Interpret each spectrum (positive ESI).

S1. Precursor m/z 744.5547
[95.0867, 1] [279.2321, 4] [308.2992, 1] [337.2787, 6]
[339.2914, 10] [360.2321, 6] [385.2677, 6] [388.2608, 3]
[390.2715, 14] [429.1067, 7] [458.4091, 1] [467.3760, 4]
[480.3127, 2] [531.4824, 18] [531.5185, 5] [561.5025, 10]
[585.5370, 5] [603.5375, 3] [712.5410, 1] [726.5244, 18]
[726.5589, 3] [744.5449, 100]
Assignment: Precursor loses C2H8NO4P to 603.5375. Low-mass fragments fit 95.0867 C7H11+. Formula candidates: C41H79NO8P+ (score 0.16, explains 88%). Retention time: 329 s.

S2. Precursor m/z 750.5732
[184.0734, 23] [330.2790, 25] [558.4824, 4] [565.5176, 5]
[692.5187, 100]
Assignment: Formula candidates: C44H81NO6P+ (score 0.22, explains 96%). Retention time: 336 s.

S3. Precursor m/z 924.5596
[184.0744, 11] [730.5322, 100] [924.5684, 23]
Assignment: Best ion formula, uncertain: C47H84NNaO13P+. Another ion of the same compound would help confirm this. Retention time: 337 s.

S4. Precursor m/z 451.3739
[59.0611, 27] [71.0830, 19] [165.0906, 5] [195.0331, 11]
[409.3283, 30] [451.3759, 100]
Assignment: Precursor loses C3H6 to 409.3283. Low-mass fragments fit 59.0611 C2H7N2+. Retention time: 338 s.

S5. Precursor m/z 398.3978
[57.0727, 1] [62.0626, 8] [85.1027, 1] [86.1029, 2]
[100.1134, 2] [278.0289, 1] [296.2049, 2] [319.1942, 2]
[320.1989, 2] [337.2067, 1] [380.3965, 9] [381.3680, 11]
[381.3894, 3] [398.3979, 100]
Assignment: C25H52NO2+; most likely C25H51NO2 as [M+H]+. No structure assigned. Retention time: 340 s.

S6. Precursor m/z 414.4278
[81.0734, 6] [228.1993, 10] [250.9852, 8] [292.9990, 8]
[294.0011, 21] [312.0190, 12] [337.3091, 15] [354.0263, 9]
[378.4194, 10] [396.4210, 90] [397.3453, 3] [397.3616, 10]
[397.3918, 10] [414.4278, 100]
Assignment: Precursor loses H2O to 396.4210. Formula candidates: C26H56NO2+ (score 0.57, explains 27%). If right, neutral C26H55NO2, [M+H]+. Retention time: 340 s.

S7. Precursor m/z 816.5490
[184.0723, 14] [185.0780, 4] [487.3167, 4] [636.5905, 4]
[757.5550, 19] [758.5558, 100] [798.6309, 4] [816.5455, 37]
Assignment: Best ion formula, uncertain: C47H79NO8P+. Retention time: 344 s.

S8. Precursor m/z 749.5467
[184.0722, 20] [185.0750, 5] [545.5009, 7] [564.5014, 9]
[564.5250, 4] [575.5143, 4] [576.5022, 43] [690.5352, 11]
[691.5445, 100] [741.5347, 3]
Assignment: Formula candidates: C39H77N2O11+ (score 0.16, explains 82%). Retention time: 346 s.

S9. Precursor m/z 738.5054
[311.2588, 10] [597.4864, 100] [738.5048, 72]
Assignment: Composition C41H73NO8P+; not identified further. Retention time: 353 s.

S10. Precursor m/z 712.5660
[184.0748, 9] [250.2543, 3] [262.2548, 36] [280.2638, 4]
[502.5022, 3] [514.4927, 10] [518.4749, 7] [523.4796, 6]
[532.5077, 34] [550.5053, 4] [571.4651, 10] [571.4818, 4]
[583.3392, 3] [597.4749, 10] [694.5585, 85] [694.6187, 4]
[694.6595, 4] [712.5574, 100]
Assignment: Precursor loses H2O to 694.5585, C6H12O6 to 532.5077. Retention time: 358 s.

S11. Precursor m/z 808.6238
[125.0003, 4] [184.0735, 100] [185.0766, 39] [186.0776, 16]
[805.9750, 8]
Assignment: Best ion formula, uncertain: C47H87NO7P+. Retention time: 367 s.
Annotated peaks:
- 184.0735 C5H15NO4P+

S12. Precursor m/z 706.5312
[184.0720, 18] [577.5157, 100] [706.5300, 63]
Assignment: Formula candidates: C38H77NO8P+ (score 0.16, explains 87%). Retention time: 379 s.

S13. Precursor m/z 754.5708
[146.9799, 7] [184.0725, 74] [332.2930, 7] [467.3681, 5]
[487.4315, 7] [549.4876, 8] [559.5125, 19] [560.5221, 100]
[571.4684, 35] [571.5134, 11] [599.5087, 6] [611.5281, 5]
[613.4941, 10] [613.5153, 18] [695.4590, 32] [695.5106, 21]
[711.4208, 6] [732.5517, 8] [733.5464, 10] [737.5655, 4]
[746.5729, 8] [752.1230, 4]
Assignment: Best ion formula, uncertain: C43H81NO7P+. Retention time: 379 s.
Annotated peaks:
- 184.0725 C5H15NO4P+
- 467.3681 C28H52O3P+
- 549.4876 C35H65O4+
- 613.4941 C36H70O5P+

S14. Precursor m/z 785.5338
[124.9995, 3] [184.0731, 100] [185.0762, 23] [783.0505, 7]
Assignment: Best ion formula, uncertain: C42H78N2O9P+. Retention time: 382 s.
Annotated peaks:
- 184.0731 C5H15NO4P+

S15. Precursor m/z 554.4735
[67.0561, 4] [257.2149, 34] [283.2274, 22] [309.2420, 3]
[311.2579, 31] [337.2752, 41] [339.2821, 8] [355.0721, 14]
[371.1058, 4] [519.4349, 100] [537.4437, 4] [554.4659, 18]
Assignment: Composition C33H64NO5+; not identified further. Likely class: Glycerolipids. Retention time: 388 s.
Annotated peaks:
- 257.2149 C18H27N+•
- 283.2274 C17H31O3+
- 311.2579 C19H35O3+
- 337.2752 C21H37O3+

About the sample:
Sample origin: Mus musculus
Run details: material: Sciatic Nerve; health: control; genotype: db/m control; method: positive ion mode
Dataset: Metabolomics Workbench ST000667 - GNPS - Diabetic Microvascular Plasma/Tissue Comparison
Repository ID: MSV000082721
